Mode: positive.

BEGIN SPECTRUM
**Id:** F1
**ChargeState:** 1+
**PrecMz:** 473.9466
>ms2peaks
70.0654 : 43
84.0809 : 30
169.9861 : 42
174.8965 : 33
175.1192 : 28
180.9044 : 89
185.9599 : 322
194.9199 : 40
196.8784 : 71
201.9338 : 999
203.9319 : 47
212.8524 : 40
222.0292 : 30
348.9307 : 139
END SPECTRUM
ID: Reads as inorganic or metal-containing ion. Estimated probability 0.80. tR 0.3 min.

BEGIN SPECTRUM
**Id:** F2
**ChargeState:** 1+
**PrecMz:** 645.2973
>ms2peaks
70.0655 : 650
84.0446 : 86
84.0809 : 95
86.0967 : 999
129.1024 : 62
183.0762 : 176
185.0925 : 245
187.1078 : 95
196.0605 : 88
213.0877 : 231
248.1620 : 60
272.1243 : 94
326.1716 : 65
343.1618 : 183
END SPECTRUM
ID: Tentative formulas, best first: C28H45N4O13+ (score 0.40, explains 94%). Low-mass fragments fit 129.1024 C6H13N2O+, 86.0967 C5H12N+, 84.0809 C5H10N+, 84.0446 C4H6NO+, 70.0655 C4H8N+. Possible markers: 86.0967 (leucine or isoleucine immonium), 70.0655 (proline immonium). tR 1.1 min.

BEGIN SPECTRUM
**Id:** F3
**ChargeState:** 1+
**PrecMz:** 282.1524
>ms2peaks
60.0450 : 150 = C2H6NO+
70.0655 : 773 = C4H8N+
72.0810 : 440 = C4H10N+
84.0445 : 258 = C4H6NO+
84.0808 : 310 = C5H10N+
86.0966 : 999 = C5H12N+
116.0708 : 94 = C5H10NO2+
120.0810 : 561 = C8H10N+
129.1022 : 270
143.1181 : 331
166.0867 : 99 = C9H12NO2+
175.1204 : 273
194.1172 : 167 = C11H16NO2+ loss of C4H8S
237.1599 : 224
END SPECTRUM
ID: Ion formula probably C15H24NO2S+. Estimated probability 0.73. tR 1.2 min.
Possible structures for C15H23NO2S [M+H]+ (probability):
Pridopidine, CCCN1CCC(c2cccc(S(C)(=O)=O)c2)CC1: 28%
none of these: 72%
